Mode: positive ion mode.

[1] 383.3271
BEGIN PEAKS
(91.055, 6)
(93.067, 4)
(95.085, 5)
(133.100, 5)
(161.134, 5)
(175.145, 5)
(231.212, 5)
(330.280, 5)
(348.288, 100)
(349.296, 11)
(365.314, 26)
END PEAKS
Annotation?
Best ion formula, uncertain: C22H43N2O3+. This scan alone may not settle the call. Retention 4.9 min.
Peak assignments: m/z 365.314 C22H41N2O2+ (loss of H2O); m/z 349.296 C22H39NO2+•; m/z 348.288 C22H38NO2+ (loss of H2O + NH3); m/z 95.085 C7H11+; m/z 91.055 C7H7+

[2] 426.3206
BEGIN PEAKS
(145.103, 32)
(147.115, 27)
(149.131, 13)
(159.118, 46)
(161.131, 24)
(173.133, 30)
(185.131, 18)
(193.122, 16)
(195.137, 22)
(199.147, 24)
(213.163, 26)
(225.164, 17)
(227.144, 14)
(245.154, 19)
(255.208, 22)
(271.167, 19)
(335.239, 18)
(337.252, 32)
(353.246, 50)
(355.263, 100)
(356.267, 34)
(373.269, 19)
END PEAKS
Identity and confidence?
Ion formula C24H44NO5+; adduct and structure open. This scan alone may not settle the call. Retention 4.9 min.

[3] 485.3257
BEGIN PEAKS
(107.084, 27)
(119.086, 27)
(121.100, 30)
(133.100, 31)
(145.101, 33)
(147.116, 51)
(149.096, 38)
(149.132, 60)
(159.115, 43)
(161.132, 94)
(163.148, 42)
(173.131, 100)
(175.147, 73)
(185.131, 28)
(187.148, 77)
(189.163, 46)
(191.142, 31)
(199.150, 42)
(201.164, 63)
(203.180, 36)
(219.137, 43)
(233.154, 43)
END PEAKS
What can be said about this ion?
C30H45O5+; most likely C30H44O5 as [M+H]+. No structure assigned. Likely class: Prenol lipids. Retention 4.9 min.
Peak assignments: m/z 233.154 C15H21O2+; m/z 219.137 C14H19O2+; m/z 203.180 C15H23+; m/z 201.164 C15H21+; m/z 191.142 C13H19O+; m/z 189.163 C14H21+; m/z 187.148 C14H19+; m/z 185.131 C14H17+; m/z 175.147 C13H19+; m/z 163.148 C12H19+; m/z 161.132 C12H17+; m/z 149.132 C11H17+; m/z 149.096 C10H13O+; m/z 147.116 C11H15+; m/z 145.101 C11H13+; m/z 133.100 C10H13+; m/z 119.086 C9H11+

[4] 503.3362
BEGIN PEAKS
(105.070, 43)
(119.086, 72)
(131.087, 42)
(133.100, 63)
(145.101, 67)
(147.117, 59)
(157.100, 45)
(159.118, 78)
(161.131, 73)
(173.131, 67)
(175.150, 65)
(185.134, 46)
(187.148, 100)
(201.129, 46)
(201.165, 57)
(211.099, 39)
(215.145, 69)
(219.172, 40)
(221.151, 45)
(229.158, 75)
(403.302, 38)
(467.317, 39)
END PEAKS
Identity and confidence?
Ion formula C30H47O6+; adduct and structure open. This scan alone may not settle the call. Retention 4.9 min.

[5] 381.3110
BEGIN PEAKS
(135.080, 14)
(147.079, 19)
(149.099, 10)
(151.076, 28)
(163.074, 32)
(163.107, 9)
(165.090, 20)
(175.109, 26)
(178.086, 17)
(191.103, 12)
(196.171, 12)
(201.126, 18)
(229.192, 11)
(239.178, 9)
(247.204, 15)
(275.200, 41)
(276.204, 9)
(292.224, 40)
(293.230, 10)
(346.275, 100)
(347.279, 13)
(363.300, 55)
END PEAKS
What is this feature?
Ion formula C22H41N2O3+; adduct and structure open. This scan alone may not settle the call. Retention 5.1 min.
Peak assignments: m/z 363.300 C22H39N2O2+ (loss of H2O); m/z 346.275 C22H36NO2+ (loss of H2O + NH3); m/z 178.086 C10H12NO2+; m/z 165.090 C10H13O2+; m/z 163.107 C6H15N2O3+; m/z 163.074 C10H11O2+; m/z 151.076 C9H11O2+; m/z 147.079 C10H11O+; m/z 135.080 C9H11O+

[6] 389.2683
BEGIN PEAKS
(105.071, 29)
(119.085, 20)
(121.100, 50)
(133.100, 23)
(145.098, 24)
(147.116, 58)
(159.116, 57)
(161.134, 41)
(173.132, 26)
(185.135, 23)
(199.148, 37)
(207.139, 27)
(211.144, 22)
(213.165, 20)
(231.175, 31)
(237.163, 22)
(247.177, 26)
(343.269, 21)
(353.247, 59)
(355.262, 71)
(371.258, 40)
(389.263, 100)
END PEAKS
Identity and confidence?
Neutral losses: H2O to 371.258, 2 H2O to 353.247. Small ions: 173.132 C13H17+, 159.116 C12H15+, 147.116 C11H15+, 133.100 C10H13+, 121.100 C9H13+, 119.085 C9H11+. No formula scored well. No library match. Retention 5.2 min.

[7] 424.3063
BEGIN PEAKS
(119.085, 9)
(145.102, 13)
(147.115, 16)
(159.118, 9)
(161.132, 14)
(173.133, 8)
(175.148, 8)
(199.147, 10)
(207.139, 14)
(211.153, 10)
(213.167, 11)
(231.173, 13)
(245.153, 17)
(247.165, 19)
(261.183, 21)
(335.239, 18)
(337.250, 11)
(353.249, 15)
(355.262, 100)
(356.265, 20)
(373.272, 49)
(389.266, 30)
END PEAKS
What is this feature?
Ion formula C24H42NO5+; adduct and structure open. This scan alone may not settle the call. Retention 5.2 min.

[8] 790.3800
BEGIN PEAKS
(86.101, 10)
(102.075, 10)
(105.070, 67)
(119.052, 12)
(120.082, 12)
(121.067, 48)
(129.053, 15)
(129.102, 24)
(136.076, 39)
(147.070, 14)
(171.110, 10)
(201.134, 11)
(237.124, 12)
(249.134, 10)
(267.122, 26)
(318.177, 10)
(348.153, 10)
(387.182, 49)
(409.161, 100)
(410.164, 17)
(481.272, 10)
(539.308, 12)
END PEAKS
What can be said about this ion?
Best ion formula, uncertain: C44H56NO12+. This ion alone may not settle the call. Retention 5.3 min.

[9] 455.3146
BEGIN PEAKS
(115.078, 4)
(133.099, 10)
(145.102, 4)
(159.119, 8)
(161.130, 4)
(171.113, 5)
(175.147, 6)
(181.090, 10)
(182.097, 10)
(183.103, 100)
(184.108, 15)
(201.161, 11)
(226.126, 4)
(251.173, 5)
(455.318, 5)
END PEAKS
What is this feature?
Ion formula C29H43O4+; adduct and structure open. This ion alone may not settle the call. Retention 5.3 min.

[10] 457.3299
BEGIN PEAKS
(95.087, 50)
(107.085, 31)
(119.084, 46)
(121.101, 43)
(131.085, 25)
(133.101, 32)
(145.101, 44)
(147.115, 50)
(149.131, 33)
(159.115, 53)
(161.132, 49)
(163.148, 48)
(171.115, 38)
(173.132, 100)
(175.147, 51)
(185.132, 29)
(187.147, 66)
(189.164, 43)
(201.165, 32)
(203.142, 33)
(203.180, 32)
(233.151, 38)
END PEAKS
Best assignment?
C29H45O4+; most likely C29H44O4 as [M+H]+. No structure assigned. Retention 5.4 min.
Structure candidates for C29H44O4 [M+H]+, most likely first: 30-Norhederagenin, C=C1CCC2(C(=O)O)CCC3(C)C(=CCC4C5(C)CCC(O)C(C)(CO)C5CCC43C)C2C1: 0.17; none of these: 0.83
Peak assignments: m/z 203.142 C14H19O+; m/z 189.164 C14H21+; m/z 185.132 C14H17+; m/z 175.147 C13H19+; m/z 173.132 C13H17+; m/z 163.148 C12H19+; m/z 161.132 C12H17+; m/z 149.131 C11H17+; m/z 145.101 C11H13+; m/z 133.101 C10H13+; m/z 131.085 C10H11+; m/z 121.101 C9H13+; m/z 107.085 C8H11+

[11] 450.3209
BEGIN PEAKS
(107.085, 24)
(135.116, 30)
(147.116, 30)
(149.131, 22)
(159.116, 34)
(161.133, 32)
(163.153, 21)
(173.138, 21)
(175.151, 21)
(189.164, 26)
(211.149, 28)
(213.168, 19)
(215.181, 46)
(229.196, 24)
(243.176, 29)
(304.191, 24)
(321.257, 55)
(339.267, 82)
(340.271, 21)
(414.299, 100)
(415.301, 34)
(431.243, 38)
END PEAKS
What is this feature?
Ion formula C26H44NO5+; adduct and structure open. This scan alone may not settle the call. Retention 5.4 min.

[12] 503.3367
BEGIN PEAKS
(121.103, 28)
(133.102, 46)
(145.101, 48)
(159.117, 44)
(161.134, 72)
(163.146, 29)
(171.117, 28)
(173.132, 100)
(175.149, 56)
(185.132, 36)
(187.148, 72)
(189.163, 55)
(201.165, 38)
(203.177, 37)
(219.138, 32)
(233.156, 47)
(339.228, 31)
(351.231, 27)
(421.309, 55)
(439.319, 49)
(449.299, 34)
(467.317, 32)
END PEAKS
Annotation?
[M+H]+ of C30H46O6; probably ilexgeninA, CC1CCC2(C(=O)O)CCC3(C)C(=CCC4C5(C)CCC(O)C(C)(C(=O)O)C5CCC43C)C2C1(C)O or a near isomer. Retention 5.4 min.

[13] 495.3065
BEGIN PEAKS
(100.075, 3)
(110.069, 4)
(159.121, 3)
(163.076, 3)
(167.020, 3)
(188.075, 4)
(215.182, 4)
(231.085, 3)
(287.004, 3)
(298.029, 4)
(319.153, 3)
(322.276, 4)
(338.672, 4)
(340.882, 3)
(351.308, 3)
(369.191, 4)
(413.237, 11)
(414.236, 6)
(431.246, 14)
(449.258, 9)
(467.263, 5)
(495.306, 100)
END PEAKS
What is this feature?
Best ion formula, uncertain: C29H44NaO5+. This ion alone may not settle the call. Retention 5.6 min.

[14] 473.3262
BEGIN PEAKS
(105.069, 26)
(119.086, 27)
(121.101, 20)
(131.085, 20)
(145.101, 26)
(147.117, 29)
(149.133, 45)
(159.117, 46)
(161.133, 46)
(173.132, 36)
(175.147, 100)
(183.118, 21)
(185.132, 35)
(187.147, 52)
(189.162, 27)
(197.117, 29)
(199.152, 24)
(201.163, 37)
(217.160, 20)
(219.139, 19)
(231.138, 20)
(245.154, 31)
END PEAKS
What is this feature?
C29H45O5+; most likely C29H44O5 as [M+H]+. No structure assigned. Retention 5.7 min.
Peak assignments: m/z 245.154 C16H21O2+; m/z 231.138 C15H19O2+; m/z 201.163 C15H21+; m/z 197.117 C11H17O3+; m/z 187.147 C14H19+; m/z 185.132 C14H17+; m/z 175.147 C13H19+; m/z 173.132 C13H17+; m/z 161.133 C12H17+; m/z 159.117 C12H15+; m/z 147.117 C11H15+; m/z 145.101 C11H13+; m/z 131.085 C10H11+; m/z 121.101 C9H13+; m/z 119.086 C9H11+; m/z 105.069 C8H9+

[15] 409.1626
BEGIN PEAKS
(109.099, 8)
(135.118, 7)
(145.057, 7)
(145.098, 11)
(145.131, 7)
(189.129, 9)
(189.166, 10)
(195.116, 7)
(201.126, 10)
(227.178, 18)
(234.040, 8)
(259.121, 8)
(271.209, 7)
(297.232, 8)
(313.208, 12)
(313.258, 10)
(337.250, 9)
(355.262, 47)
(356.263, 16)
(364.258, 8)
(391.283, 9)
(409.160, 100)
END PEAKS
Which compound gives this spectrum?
Best ion formula, uncertain: C22H26NaO6+. This scan alone may not settle the call. Retention 5.8 min.

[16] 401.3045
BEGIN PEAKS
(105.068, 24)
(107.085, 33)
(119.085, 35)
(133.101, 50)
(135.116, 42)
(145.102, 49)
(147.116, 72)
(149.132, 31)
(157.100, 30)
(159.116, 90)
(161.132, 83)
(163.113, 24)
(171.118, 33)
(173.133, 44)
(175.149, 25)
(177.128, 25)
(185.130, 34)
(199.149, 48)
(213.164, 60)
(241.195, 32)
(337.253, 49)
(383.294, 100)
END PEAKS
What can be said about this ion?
[M+H-2H2O]+ of C26H44O5; best candidate, uncertain: CCOC(=O)CCC(C)C1CCC2C3C(O)C(O)C4CC(O)CCC4(C)C3CCC12C. Retention 5.8 min.
Structure candidates, most likely first: CCOC(=O)CCC(C)C1CCC2C3C(O)C(O)C4CC(O)CCC4(C)C3CCC12C as [M+H-2H2O]+: 0.55; CCOC(=O)CCC(C)C1CCC2C3C=CC4=CC(O)CCC4(C)C3CCC12C as [M+H]+: 0.04; none of these: 0.41
Peak assignments: m/z 383.294 C26H39O2+ (loss of H2O); m/z 337.253 C24H33O+ (loss of C2H8O2); m/z 241.195 C18H25+; m/z 213.164 C16H21+; m/z 177.128 C12H17O+; m/z 173.133 C13H17+; m/z 161.132 C12H17+; m/z 159.116 C12H15+; m/z 157.100 C12H13+; m/z 149.132 C11H17+; m/z 147.116 C11H15+; m/z 135.116 C10H15+; m/z 133.101 C10H13+; m/z 119.085 C9H11+; m/z 107.085 C8H11+

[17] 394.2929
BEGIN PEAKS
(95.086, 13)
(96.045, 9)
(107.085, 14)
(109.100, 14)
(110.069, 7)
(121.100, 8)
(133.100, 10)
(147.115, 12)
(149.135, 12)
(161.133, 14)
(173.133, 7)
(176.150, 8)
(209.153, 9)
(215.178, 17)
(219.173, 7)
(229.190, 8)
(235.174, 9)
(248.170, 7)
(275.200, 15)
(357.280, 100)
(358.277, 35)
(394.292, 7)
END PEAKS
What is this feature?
Best ion formula, uncertain: C23H40NO4+. This scan alone may not settle the call. Retention 5.9 min.

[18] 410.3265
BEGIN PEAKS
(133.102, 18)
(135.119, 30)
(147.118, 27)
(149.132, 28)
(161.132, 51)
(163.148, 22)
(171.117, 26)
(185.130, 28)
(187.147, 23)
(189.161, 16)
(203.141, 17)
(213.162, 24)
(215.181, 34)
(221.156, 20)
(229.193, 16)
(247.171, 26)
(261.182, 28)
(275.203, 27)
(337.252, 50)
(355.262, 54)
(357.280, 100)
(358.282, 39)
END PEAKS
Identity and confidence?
Ion formula C24H44NO4+; adduct and structure open. This scan alone may not settle the call. Retention 6.0 min.

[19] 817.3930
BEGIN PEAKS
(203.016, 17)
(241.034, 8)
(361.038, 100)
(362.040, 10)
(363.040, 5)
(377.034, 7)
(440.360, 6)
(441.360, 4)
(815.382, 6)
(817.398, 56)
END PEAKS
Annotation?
[M+Na]+ of C41H62O15; a weak lead is Betavulgaroside IV, CC1(C)CCC2(C(=O)O)CCC3(C)C(=CCC4C5(C)CCC(OC6OC(C(=O)O)C(O)C(OC(OCC(=O)O)C(O)C(=O)O)C6O)C(C)(C)C5CCC43C)C2C1 or something close to it. Retention 6.0 min.
Structure candidates for C41H62O15 [M+Na]+, most likely first: Betavulgaroside IV, CC1(C)CCC2(C(=O)O)CCC3(C)C(=CCC4C5(C)CCC(OC6OC(C(=O)O)C(O)C(OC(OCC(=O)O)C(O)C(=O)O)C6O)C(C)(C)C5CCC43C)C2C1: 0.52; none of these: 0.48
Peak assignments: m/z 817.398 precursor; m/z 241.034 C10H9O7+; m/z 203.016 C5H8NaO7+

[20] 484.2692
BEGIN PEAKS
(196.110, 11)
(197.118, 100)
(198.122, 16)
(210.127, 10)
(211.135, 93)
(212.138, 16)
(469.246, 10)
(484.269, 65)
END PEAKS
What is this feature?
Tentatively the lipid LPS 15:0 (C21H42NO9P, [M+H]+). This scan alone may not settle the call. Retention 6.1 min.
Peak assignments: m/z 484.269 precursor; m/z 211.135 C15H17N+•; m/z 210.127 C15H16N+; m/z 197.118 C11H17O3+; m/z 196.110 C7H19NO3P+

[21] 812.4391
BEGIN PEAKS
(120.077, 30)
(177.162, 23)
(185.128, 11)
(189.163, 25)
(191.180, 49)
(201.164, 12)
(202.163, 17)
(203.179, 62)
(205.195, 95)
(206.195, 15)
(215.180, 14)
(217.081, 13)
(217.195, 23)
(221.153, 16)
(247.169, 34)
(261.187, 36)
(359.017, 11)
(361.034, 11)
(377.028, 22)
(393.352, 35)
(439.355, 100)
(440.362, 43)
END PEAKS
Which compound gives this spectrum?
C41H66NO15+; most likely C41H62O15 as [M+NH4]+. No structure assigned. Retention 6.1 min.
Structure candidates for C41H62O15 [M+NH4]+, most likely first: Betavulgaroside IV, CC1(C)CCC2(C(=O)O)CCC3(C)C(=CCC4C5(C)CCC(OC6OC(C(=O)O)C(O)C(OC(OCC(=O)O)C(O)C(=O)O)C6O)C(C)(C)C5CCC43C)C2C1: 0.48; CC1C(OC2OC(C(=O)O)C(O)C(O)C2OC2OC(C(=O)O)C(O)C(O)C2O)CCC2(C)C1CCC1(C)C2CC=C2C3CC(C)(C(=O)O)CCC3(C)CCC21C: 0.09; none of these: 0.43
Peak assignments: m/z 440.362 C30H48O2+•; m/z 439.355 C30H47O2+; m/z 393.352 C29H45+; m/z 247.169 C16H23O2+; m/z 221.153 C14H21O2+; m/z 217.195 C16H25+; m/z 215.180 C16H23+; m/z 205.195 C15H25+; m/z 203.179 C15H23+; m/z 201.164 C15H21+; m/z 189.163 C14H21+

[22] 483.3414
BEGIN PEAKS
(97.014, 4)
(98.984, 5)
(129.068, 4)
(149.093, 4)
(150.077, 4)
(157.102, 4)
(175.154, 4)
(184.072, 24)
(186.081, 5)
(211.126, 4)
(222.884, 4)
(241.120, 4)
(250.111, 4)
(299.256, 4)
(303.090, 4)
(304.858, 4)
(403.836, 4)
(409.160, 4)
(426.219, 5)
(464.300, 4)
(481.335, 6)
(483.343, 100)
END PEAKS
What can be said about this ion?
Small ions: 157.102 C12H13+, 150.077 C6H8N5+. No formula scored well. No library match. Retention 6.1 min.

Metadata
Organism: Mus musculus
Instrument: impact
This injection: health: healthy; material: caecum tissue; method: C18 RP-UHPLC, Bruker Maxis Impact, positive ESI; extract: methanol-water (1:1)
Study: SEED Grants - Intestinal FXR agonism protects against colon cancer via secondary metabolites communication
Tags: SEED Grants, Mouse, GNPS, Metabolomics
Repository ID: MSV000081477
